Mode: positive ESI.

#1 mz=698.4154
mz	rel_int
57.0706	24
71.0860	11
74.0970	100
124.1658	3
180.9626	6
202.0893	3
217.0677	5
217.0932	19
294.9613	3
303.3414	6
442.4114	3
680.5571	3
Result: Fragments with one fitting formula: 74.0970 C4H12N+, 71.0860 C5H11+, 57.0706 C4H9+. Formula: undetermined. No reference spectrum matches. Retention 11.7 min.

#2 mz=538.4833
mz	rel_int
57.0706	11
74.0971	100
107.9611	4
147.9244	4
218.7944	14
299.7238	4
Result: Ion formula probably C33H64NO4+. Retention 11.6 min.
Peak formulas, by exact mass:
- 57.0706 = C4H9+
- 74.0971 = C4H12N+

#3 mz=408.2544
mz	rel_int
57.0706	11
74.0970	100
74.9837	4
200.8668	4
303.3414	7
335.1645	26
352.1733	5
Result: Fragments with one fitting formula: 74.0970 C4H12N+, 57.0706 C4H9+. Candidate ion formulas, none certain: C26H34NO3+ (score 0.34, explains 68%). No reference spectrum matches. Retention 12.2 min.

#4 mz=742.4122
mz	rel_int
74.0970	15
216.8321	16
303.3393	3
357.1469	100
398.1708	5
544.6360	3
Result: Fragments with one fitting formula: 74.0970 C4H12N+. Candidate ion formulas, none certain: C39H61NNaO11+ (score 0.10, explains 65%). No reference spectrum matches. Retention 11.7 min.

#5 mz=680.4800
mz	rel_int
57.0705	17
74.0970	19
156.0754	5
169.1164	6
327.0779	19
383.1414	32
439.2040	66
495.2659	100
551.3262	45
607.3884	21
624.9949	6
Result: Likely Tris(2,4-di-tert-butylphenyl)phosphate, CC(C)(C)c1ccc(OP(=O)(Oc2ccc(C(C)(C)C)cc2C(C)(C)C)Oc2ccc(C(C)(C)C)cc2C(C)(C)C)c(C(C)(C)C)c1 (C42H63O4P, [M+NH4]+). Likely class: Organic phosphoric acids and derivatives. Retention 11.7 min.
Possible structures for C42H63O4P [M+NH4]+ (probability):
- 82% Tris(2,4-di-tert-butylphenyl)phosphate, CC(C)(C)c1ccc(OP(=O)(Oc2ccc(C(C)(C)C)cc2C(C)(C)C)Oc2ccc(C(C)(C)C)cc2C(C)(C)C)c(C(C)(C)C)c1
- 18% not listed
Peak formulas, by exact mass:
- 57.0705 = C4H9+ (piece *C(C)(C)C)
- 383.1414 = C22H24O4P+
- 439.2040 = C26H32O4P+
- 495.2659 = C30H40O4P+

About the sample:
Instrument: Q Exactive HF
Study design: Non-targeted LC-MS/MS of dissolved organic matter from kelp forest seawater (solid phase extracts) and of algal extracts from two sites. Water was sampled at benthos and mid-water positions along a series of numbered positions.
Run type: blank
Dataset: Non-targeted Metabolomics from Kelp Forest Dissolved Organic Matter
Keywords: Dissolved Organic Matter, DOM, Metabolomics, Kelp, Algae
